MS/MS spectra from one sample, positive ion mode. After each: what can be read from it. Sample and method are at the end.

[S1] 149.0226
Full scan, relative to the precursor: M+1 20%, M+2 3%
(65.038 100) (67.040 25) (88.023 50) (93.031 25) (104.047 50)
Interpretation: Ion formula probably C8H5O3+. Some main peaks are unassigned, so the spectrum may be mixed. Eluted at 230 s.

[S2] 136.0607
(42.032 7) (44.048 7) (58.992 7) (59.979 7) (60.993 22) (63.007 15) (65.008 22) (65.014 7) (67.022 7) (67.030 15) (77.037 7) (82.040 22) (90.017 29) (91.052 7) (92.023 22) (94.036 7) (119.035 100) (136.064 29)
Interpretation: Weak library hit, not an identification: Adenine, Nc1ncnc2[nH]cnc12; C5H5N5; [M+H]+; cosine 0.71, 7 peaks. Neutral losses: NH3 to 119.035. Fragments with one fitting formula: 42.032 C2H4N+. Eluted at 231 s.

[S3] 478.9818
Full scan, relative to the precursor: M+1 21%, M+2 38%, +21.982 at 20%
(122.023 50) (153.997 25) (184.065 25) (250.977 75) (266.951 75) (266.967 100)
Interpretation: Likely inorganic or metal-containing ion. Confidence 0.65. Eluted at 232 s.

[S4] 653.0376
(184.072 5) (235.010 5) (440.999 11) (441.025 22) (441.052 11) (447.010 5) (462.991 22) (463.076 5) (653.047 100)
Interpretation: Ranked ion formulas (unconfirmed): C22H22O21P+ (score 0.08, explains 100%). Eluted at 232 s.

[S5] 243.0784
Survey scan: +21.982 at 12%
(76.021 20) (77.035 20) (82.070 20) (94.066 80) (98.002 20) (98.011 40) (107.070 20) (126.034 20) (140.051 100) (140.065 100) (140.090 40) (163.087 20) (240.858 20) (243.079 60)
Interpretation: Ranked ion formulas (unconfirmed): C10H15N2O3S+ (score 0.53, explains 74%). If right, neutral C10H14N2O3S, [M+H]+. Under C10H15N2O3S+: assigned ions: 163.087 C9H11N2O+, 140.051 C7H10NS+, 107.070 C4H11O3+, 94.066 C6H8N+, 76.021 C2H6NS+. Eluted at 233 s.

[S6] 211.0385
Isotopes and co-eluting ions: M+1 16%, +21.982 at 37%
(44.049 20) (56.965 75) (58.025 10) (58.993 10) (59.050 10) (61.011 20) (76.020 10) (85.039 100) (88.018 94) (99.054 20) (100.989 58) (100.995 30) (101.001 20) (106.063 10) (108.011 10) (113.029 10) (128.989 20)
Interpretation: Fragments with one fitting formula: 85.039 C3H5N2O+, 59.050 C3H7O+, 44.049 C2H6N+. Eluted at 233 s.

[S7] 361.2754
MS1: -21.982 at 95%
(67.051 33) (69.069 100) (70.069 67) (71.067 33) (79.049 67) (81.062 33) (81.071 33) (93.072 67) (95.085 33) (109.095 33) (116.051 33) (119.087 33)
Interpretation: Ion formula probably C23H37O3+. A better scan would help confirm this. Some main peaks are unassigned, so the spectrum may be mixed. Eluted at 234 s.

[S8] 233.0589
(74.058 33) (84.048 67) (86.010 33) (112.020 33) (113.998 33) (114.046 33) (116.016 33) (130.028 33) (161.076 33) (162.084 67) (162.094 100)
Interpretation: Ion formula C8H13N2O4S+; adduct and structure open. A better scan would help confirm this. Eluted at 236 s.

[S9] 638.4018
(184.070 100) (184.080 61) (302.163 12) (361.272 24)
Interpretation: Ion formula probably C31H61NO10P+. Eluted at 236 s.

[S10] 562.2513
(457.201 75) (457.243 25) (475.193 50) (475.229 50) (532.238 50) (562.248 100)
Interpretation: Likely the lipid LPS 18:1 (C24H46NO9P, [M+K]+). Another ion of the same compound would help confirm this. Confidence 0.83. Eluted at 237 s.
Peak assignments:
562.248 C24H46KNO9P+ (precursor)
532.238 C23H44KNO8P+ loss of CH2O
457.201 C24H34KO6+

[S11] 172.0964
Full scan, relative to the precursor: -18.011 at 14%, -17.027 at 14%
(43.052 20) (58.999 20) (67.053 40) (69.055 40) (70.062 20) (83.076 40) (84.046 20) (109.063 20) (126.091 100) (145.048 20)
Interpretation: Likely formula C8H13NO3 ([M+H]+, ion C8H14NO3+). Eluted at 237 s.

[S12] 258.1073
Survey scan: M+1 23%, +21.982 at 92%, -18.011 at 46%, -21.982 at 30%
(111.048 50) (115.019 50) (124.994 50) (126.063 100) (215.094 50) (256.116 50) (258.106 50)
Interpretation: Ion formula probably C10H16N3O5+. Eluted at 237 s.

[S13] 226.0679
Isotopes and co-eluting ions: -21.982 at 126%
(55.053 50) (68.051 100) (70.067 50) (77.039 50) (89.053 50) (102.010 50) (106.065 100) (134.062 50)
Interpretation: Ion formula probably C8H13NNaO5+. Another ion of the same compound would help confirm this. Confidence 0.80. Eluted at 238 s.
Peak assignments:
106.065 C7H8N+
77.039 C6H5+
55.053 C4H7+

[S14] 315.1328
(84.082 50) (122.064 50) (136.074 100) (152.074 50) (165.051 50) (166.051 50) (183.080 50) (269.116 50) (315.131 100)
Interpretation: Ion formula probably C17H19N2O4+. Confidence 0.53. The spectrum may be mixed. Eluted at 238 s.
Peak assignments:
315.131 C17H19N2O4+ (precursor)
183.080 C13H11O+
166.051 C8H8NO3+
84.082 C5H10N+

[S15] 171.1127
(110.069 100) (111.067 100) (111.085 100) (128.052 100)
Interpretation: Ion formula probably C8H15N2O2+. Some main peaks are unassigned, so the spectrum may be mixed. The spectrum may be mixed. Eluted at 239 s.

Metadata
Sample origin: Homo sapiens
Instrument: ABI Sciex 6600 TripleTOF
Study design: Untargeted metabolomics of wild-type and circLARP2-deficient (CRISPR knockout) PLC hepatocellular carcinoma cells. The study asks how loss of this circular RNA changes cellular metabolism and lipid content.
Material: Cultured cells
Genotype: wild type
Strain: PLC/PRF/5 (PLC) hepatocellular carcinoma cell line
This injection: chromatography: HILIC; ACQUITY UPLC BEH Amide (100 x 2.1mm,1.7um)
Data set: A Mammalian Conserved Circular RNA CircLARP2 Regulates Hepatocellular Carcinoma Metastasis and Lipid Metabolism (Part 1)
